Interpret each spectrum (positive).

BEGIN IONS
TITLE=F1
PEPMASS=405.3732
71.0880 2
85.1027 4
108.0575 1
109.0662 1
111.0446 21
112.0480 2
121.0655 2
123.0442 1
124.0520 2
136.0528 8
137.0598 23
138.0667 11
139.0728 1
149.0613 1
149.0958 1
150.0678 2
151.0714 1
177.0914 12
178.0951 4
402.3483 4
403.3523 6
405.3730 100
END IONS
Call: Tentatively 5-henicosylbenzene-1,3-diol, CCCCCCCCCCCCCCCCCCCCCc1cc(O)cc(O)c1 or a related isomer (C27H48O2, [M+H]+). Retention time: 634 s.

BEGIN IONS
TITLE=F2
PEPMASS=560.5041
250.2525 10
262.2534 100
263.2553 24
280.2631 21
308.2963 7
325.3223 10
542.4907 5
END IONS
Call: Tentatively the lipid Cer 36:4;O2 (C36H65NO3, [M+H]+). (p = 0.50). Retention time: 637 s.
Peak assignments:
  m/z 262.2534 C18H32N+
  m/z 308.2963 C20H38NO+

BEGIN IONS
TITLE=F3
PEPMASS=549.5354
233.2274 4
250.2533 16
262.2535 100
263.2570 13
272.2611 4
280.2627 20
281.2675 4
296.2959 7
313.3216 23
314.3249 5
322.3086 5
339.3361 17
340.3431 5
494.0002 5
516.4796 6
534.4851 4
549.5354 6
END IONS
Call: C35H69N2O2+; most likely C35H68N2O2 as [M+H]+. No structure assigned. A better scan would help confirm this. (p = 0.70). Retention time: 640 s.
Peak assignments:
  m/z 233.2274 C17H29+
  m/z 250.2533 C17H32N+
  m/z 262.2535 C18H32N+
  m/z 296.2959 C19H38NO+
  m/z 313.3216 C19H41N2O+
  m/z 549.5354 C35H69N2O2+ precursor

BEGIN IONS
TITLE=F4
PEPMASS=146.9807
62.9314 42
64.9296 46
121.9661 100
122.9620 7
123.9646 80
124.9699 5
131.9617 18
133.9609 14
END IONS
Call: Reads as inorganic or metal-containing ion. (p = 0.80). Retention time: 641 s.

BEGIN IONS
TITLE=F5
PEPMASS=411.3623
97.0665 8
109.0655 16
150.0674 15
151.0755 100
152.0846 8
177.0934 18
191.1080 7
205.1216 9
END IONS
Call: Best ion formula, uncertain: C29H47O+. Another ion of the same compound would help confirm this. Some main peaks are unassigned, so the spectrum may be mixed. Retention time: 651 s.

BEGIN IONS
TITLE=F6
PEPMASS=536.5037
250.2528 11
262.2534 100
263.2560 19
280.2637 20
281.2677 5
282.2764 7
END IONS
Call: Tentatively the lipid Cer 34:2;O2 (C34H65NO3, [M+H]+). (p = 0.54). Retention time: 658 s.
Peak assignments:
  m/z 250.2528 C17H32N+
  m/z 262.2534 C18H32N+
  m/z 280.2637 C18H34NO+

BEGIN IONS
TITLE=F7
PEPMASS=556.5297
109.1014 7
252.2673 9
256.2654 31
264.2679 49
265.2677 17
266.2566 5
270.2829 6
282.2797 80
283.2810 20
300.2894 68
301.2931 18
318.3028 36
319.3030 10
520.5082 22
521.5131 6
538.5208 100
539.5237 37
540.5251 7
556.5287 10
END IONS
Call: Likely the lipid Cer 34:0;O3 (C34H69NO4, [M+H]+). (p = 0.80). Retention time: 658 s.
Peak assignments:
  m/z 109.1014 C8H13+
  m/z 282.2797 C18H36NO+
  m/z 300.2894 C18H38NO2+
  m/z 520.5082 C34H66NO2+ (loss of 2 H2O)
  m/z 538.5208 C34H68NO3+ (loss of H2O)
  m/z 556.5287 C34H70NO4+ precursor

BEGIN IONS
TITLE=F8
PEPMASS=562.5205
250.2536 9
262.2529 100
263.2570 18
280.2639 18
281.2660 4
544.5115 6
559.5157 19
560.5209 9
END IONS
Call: Likely the lipid Cer 36:3;O2 (C36H67NO3, [M+H]+). A better scan would help confirm this. (p = 0.71). Retention time: 661 s.
Peak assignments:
  m/z 250.2536 C17H32N+
  m/z 262.2529 C18H32N+
  m/z 280.2639 C18H34NO+
  m/z 544.5115 C36H66NO2+ (loss of H2O)

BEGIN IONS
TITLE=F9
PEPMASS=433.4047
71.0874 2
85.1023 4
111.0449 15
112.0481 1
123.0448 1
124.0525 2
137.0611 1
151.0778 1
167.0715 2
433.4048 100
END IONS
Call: Tentatively 5-Tricosyl-1,3-benzenediol, CCCCCCCCCCCCCCCCCCCCCCCc1cc(O)cc(O)c1 or a related isomer (C29H52O2, [M+H]+). A better scan would help confirm this. (p = 0.69). Retention time: 664 s.
Peak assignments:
  m/z 85.1023 C6H13+
  m/z 111.0449 C6H7O2+
  m/z 123.0448 C7H7O2+
  m/z 124.0525 C7H8O2+•
  m/z 137.0611 C8H9O2+
  m/z 433.4048 C29H53O2+ precursor
Chance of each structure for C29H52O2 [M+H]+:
  5-Tricosyl-1,3-benzenediol, CCCCCCCCCCCCCCCCCCCCCCCc1cc(O)cc(O)c1, p=69%
  something else, p=31%

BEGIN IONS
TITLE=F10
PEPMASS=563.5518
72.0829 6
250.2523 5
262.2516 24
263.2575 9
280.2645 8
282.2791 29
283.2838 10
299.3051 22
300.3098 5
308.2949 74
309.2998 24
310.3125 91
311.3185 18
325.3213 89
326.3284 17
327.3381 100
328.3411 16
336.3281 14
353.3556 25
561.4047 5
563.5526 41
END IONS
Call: C36H71N2O2+; most likely C36H70N2O2 as [M+H]+. No structure assigned. (p = 0.90). Retention time: 666 s.
Peak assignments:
  m/z 280.2645 C18H34NO+
  m/z 282.2791 C18H36NO+
  m/z 308.2949 C20H38NO+
  m/z 310.3125 C20H40NO+
  m/z 325.3213 C20H41N2O+
  m/z 327.3381 C20H43N2O+
  m/z 336.3281 C22H42NO+
  m/z 563.5526 C36H71N2O2+ precursor
Chance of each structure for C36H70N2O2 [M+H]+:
  CCCCCCC=CCCCCCCCC(=O)NCCCCNC(=O)CCCCCCCCCCCCCCC (in silico), p=14%
  N-[2-(hexadecanoylamino)ethyl]octadec-9-enamide, CCCCCCCCC=CCCCCCCCC(=O)NCCNC(=O)CCCCCCCCCCCCCCC, p=8%
  CCCCCCCCC=CCCCCCCCC(=O)NCCCCNC(=O)CCCCCCCCCCCCC (in silico), p=6%
  something else, p=72%

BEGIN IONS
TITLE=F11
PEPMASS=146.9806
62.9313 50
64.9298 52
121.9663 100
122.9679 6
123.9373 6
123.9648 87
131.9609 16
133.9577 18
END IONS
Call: Reads as inorganic or metal-containing ion. (p = 0.80). Retention time: 670 s.

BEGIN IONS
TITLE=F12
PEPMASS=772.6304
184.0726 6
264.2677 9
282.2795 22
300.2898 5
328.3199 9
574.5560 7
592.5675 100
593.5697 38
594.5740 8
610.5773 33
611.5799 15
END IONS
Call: C44H86NO9+; most likely C44H85NO9 as [M+H]+. No structure assigned. (p = 0.99). Retention time: 674 s.
Peak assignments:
  m/z 282.2795 C18H36NO+
  m/z 300.2898 C18H38NO2+
  m/z 574.5560 C38H72NO2+ (loss of C6H14O7)
  m/z 592.5675 C38H74NO3+ (loss of C6H12O6)
  m/z 610.5773 C38H76NO4+ (loss of C6H10O5)

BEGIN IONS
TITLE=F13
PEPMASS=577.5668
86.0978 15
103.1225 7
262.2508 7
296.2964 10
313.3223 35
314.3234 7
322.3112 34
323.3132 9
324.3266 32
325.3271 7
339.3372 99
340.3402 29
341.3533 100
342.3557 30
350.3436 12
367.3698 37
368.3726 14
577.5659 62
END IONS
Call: C37H73N2O2+; most likely C37H72N2O2 as [M+H]+. No structure assigned. (p = 0.77). Retention time: 674 s.
Peak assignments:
  m/z 103.1225 C5H15N2+
  m/z 296.2964 C19H38NO+
  m/z 313.3223 C19H41N2O+
  m/z 322.3112 C21H40NO+
  m/z 324.3266 C21H42NO+
  m/z 339.3372 C21H43N2O+
  m/z 341.3533 C21H45N2O+
  m/z 350.3436 C23H44NO+
  m/z 367.3698 C23H47N2O+
  m/z 577.5659 C37H73N2O2+ precursor
Chance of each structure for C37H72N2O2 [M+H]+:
  CCCCCCC=CCCCCCCCC(=O)NCCCCCNC(=O)CCCCCCCCCCCCCCC (in silico), p=21%
  something else, p=79%

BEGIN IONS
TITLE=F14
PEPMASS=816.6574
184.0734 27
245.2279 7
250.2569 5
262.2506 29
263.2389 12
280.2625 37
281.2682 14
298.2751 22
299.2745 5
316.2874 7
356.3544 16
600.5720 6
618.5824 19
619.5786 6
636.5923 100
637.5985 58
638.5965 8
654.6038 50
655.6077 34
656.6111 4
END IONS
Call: Tentatively the lipid HexCer 40:1;O4 (C46H89NO10, [M+H]+). (p = 0.67). Retention time: 680 s.
Peak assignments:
  m/z 184.0734 C9H12O4+•
  m/z 245.2279 C18H29+
  m/z 298.2751 C18H36NO2+
  m/z 299.2745 C22H35+
  m/z 356.3544 C22H46NO2+
  m/z 618.5824 C40H76NO3+ (loss of C6H14O7)
  m/z 636.5923 C40H78NO4+ (loss of C6H12O6)
  m/z 654.6038 C40H80NO5+ (loss of C6H10O5)

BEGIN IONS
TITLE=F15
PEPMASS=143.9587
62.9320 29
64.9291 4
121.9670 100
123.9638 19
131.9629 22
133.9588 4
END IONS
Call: Reads as inorganic or metal-containing ion. (p = 0.80). Retention time: 699 s.

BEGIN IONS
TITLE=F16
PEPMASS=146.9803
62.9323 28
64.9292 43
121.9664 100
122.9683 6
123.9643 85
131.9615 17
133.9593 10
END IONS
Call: Reads as inorganic or metal-containing ion. (p = 0.80). Retention time: 702 s.

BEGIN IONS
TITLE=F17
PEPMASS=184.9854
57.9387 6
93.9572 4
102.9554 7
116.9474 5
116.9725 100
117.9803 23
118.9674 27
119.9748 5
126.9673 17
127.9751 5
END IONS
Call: Reads as inorganic or metal-containing ion. (p = 0.80). Retention time: 702 s.

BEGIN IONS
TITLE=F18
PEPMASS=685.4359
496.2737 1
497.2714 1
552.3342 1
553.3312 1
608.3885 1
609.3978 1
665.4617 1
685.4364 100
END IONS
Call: Best ion formula, uncertain: C42H63NaO4P+. Another ion of the same compound would help confirm this. Retention time: 708 s.

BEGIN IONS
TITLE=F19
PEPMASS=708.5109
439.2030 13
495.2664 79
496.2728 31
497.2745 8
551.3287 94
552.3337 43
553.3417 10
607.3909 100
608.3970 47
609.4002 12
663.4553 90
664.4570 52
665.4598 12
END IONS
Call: Neutral losses: C2H7N to 663.4553. Tentative formulas, best first: C37H76NO7P2+ (score 0.32, explains 73%). Retention time: 708 s.

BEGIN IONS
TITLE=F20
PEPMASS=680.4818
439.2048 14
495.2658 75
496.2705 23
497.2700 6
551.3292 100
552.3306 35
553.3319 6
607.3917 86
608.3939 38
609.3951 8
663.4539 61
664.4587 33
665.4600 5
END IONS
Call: Likely Tris(2,4-di-tert-butylphenyl)phosphate, CC(C)(C)c1ccc(OP(=O)(Oc2ccc(C(C)(C)C)cc2C(C)(C)C)Oc2ccc(C(C)(C)C)cc2C(C)(C)C)c(C(C)(C)C)c1 (C42H63O4P, [M+NH4]+). (p = 0.83). Retention time: 709 s.
Peak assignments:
  m/z 439.2048 C26H32O4P+
  m/z 495.2658 C30H40O4P+ (loss of C12H27N)
  m/z 551.3292 C34H48O4P+ (loss of C8H19N)
  m/z 607.3917 C38H56O4P+ (loss of C4H11N)
  m/z 663.4539 C42H64O4P+ (loss of NH3)
Chance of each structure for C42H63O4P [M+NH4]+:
  Tris(2,4-di-tert-butylphenyl)phosphate, CC(C)(C)c1ccc(OP(=O)(Oc2ccc(C(C)(C)C)cc2C(C)(C)C)Oc2ccc(C(C)(C)C)cc2C(C)(C)C)c(C(C)(C)C)c1, p=83%
  something else, p=17%

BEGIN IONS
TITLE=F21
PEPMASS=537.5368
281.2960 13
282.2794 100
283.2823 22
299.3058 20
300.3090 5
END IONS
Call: Tentatively N-[2-(hexadecanoylamino)ethyl]hexadecanamide, CCCCCCCCCCCCCCCC(=O)NCCNC(=O)CCCCCCCCCCCCCCC or a related isomer (C34H68N2O2, [M+H]+). (p = 0.68). Retention time: 718 s.
Peak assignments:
  m/z 281.2960 C18H37N2+
  m/z 282.2794 C18H36NO+
  m/z 299.3058 C18H39N2O+
Chance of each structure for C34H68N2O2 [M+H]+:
  N-[2-(hexadecanoylamino)ethyl]hexadecanamide, CCCCCCCCCCCCCCCC(=O)NCCNC(=O)CCCCCCCCCCCCCCC, p=68%
  something else, p=32%

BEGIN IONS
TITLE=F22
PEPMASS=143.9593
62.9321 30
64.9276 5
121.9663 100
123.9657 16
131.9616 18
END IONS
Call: Reads as inorganic or metal-containing ion. (p = 0.80). Retention time: 732 s.

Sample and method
Source given for the study: food metagenome
MS platform: maXis
This injection: extract: ethanol-water (19:1); material: Grain_mixtures_zoo_foods_corn_base; setting: solid material, frozen; method: C18 reverse phase UHPLC, ESI positive, Bruker maXis impact HD; food category: food_source_complex
Project: GFOP - Food - Beverage - Data set 1
